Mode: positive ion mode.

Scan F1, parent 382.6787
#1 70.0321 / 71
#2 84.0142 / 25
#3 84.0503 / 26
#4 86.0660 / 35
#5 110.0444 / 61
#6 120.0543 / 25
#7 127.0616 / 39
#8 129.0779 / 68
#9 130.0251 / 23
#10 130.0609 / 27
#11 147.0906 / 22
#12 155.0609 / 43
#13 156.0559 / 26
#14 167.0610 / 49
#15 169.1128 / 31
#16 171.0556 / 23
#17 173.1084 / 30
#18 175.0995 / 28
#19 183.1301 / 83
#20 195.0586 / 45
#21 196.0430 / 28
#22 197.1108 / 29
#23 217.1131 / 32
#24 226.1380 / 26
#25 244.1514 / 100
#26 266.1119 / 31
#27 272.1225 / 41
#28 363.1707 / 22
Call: By mass alone: 167.0610 C11H7N2+, 156.0559 C9H6N3+, 155.0609 C10H7N2+. Observed at 2.5 min.

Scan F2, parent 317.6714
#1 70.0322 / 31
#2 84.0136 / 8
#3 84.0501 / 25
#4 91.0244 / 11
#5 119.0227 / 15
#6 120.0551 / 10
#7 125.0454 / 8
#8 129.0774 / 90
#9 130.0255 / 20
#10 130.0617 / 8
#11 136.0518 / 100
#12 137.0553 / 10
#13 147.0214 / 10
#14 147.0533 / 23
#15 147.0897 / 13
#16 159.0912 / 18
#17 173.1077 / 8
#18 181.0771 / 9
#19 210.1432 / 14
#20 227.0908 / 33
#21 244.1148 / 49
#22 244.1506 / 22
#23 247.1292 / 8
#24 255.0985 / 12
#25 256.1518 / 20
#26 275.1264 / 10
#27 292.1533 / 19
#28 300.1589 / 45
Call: Not annotated. Observed at 2.3 min.

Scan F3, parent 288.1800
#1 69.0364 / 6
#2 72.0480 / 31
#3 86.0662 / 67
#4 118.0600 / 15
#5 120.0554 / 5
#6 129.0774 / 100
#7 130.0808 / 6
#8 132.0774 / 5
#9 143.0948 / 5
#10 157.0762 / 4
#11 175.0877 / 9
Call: Likely magnesium adduct ion: MgC13H28O5+. Observed at 2.4 min.

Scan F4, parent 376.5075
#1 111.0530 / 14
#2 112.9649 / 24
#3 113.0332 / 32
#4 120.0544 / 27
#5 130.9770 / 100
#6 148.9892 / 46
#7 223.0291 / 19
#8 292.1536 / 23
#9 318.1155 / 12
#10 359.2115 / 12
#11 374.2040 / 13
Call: Likely inorganic or metal-containing ion. A better scan would help confirm this. Observed at 4.3 min.

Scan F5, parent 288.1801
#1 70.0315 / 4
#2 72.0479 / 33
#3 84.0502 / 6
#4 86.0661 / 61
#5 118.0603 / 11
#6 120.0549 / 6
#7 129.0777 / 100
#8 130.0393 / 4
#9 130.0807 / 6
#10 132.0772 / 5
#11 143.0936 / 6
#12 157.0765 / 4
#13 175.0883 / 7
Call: Likely magnesium adduct ion: MgC13H28O5+. Observed at 2.4 min.

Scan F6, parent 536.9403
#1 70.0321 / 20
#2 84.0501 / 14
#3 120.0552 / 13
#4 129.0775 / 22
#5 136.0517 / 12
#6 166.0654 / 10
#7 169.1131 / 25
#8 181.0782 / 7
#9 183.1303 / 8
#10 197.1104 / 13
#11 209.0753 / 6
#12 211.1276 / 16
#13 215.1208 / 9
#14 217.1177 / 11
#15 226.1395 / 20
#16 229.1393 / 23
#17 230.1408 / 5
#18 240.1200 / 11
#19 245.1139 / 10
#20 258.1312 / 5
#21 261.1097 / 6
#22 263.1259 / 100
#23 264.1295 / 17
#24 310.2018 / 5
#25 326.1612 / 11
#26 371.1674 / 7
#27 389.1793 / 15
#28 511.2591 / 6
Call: By mass alone: 166.0654 C12H8N+, 120.0552 C6H6N3+. Observed at 3.2 min.

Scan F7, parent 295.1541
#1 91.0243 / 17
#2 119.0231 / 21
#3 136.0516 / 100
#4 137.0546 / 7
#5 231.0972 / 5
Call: Tentative formulas, best first: C16H23O5+ (26% of fragment height). Observed at 2.2 min.

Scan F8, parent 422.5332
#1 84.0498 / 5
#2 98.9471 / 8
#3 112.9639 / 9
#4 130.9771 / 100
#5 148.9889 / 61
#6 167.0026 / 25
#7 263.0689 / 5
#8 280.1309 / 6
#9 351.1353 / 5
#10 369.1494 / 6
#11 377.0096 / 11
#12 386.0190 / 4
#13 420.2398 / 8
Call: Likely inorganic or metal-containing ion. Observed at 4.3 min.

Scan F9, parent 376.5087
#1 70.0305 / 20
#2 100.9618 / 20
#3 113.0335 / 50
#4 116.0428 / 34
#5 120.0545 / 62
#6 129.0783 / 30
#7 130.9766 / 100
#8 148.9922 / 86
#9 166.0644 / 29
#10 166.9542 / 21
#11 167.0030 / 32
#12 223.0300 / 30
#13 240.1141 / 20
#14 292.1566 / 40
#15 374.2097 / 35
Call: Likely inorganic or metal-containing ion. A better scan would help confirm this. Observed at 4.3 min.

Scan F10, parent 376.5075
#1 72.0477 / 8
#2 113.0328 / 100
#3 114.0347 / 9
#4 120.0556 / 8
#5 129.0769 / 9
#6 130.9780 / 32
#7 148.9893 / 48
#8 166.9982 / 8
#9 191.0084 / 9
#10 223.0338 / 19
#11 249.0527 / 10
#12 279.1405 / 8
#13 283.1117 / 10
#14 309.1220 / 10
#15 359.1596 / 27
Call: Likely inorganic or metal-containing ion. A better scan would help confirm this. Observed at 4.1 min.

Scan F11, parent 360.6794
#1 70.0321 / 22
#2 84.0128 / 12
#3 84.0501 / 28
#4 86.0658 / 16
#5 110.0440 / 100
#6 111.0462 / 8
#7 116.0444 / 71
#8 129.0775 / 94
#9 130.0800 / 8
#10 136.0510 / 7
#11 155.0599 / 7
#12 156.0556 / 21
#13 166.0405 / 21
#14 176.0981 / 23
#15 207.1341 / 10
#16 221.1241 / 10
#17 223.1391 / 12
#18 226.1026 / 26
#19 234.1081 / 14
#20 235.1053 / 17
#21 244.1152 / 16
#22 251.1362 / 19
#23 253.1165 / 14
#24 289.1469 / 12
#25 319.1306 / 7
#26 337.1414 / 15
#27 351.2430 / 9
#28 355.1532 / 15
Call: By mass alone: 156.0556 C9H6N3+. Observed at 2.3 min.

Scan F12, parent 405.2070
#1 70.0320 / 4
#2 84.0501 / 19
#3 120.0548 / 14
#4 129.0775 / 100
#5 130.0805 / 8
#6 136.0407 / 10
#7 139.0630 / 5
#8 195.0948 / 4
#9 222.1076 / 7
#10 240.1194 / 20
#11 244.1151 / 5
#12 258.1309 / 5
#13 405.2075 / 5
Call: Likely magnesium adduct ion: MgC14H34N2O8Na+. Observed at 2.4 min.

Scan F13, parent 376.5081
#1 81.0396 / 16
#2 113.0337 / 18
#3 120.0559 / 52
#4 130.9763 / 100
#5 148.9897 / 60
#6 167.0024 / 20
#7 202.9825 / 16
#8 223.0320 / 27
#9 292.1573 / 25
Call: Likely inorganic or metal-containing ion. A better scan would help confirm this. Observed at 4.3 min.

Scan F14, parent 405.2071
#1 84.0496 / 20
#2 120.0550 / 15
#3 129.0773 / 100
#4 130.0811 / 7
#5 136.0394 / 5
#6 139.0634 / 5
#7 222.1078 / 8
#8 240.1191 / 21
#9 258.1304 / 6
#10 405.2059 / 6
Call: Likely magnesium adduct ion: MgC14H34N2O8Na+. Observed at 2.3 min.

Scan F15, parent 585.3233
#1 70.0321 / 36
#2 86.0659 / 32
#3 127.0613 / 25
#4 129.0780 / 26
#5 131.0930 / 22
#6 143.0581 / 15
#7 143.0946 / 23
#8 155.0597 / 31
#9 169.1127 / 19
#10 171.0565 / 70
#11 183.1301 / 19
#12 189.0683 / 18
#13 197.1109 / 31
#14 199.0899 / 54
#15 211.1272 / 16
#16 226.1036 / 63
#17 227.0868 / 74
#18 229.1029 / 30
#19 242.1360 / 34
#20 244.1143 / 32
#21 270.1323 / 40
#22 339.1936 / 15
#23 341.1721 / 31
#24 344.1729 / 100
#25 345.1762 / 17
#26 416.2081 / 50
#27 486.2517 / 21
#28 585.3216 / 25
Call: Unassigned. Observed at 2.7 min.

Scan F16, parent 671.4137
#1 120.0549 / 6 C6H6N3+
#2 195.0952 / 4
#3 217.1176 / 9 C9H17N2O4+
#4 245.1139 / 11
#5 263.1265 / 5
#6 279.1583 / 8 C16H23O4+
#7 342.1728 / 5
#8 360.1839 / 11 C23H24N2O2+•
#9 376.2161 / 20
#10 377.2198 / 5
#11 473.2727 / 100 C20H37N6O7+ (loss of C15H18)
#12 474.2760 / 34
#13 475.2787 / 5
Call: Ion formula probably C35H55N6O7+. The call may need more than this one scan. Observed at 3.4 min.

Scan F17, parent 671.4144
#1 120.0552 / 5 C6H6N3+
#2 195.0949 / 4
#3 217.1175 / 9 C9H17N2O4+
#4 245.1140 / 11
#5 279.1588 / 9 C16H23O4+
#6 342.1730 / 4
#7 360.1843 / 8
#8 376.2164 / 20
#9 377.2192 / 5
#10 473.2724 / 100 C20H37N6O7+ (loss of C15H18)
#11 474.2757 / 31
#12 475.2783 / 5
Call: Ion formula probably C35H55N6O7+. The call may need more than this one scan. Observed at 3.4 min.

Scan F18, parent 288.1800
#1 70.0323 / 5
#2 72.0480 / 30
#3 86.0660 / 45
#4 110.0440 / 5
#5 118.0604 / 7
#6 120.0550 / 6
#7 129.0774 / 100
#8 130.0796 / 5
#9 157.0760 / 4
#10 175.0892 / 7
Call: Likely magnesium adduct ion: MgC13H28O5+. Observed at 2.4 min.

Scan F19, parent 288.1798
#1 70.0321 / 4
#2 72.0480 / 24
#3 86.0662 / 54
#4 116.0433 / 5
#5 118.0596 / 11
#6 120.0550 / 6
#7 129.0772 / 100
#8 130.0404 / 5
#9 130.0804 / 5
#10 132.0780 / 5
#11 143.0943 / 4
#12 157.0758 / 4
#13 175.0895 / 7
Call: Likely magnesium adduct ion: MgC13H28O5+. Observed at 2.4 min.

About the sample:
Organism or sample type: Micrococcus sp.
Acquired on: impact HD
Preparation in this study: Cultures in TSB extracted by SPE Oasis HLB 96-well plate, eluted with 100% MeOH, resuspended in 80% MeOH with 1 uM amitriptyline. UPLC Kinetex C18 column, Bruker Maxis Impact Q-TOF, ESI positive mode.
Extract: SPE HLB, 100% MeOH elution
Material: culture extract of skin isolate
Medium: TSB
Setting: human skin isolate
Data set: Human Skin Microbiome Isolates
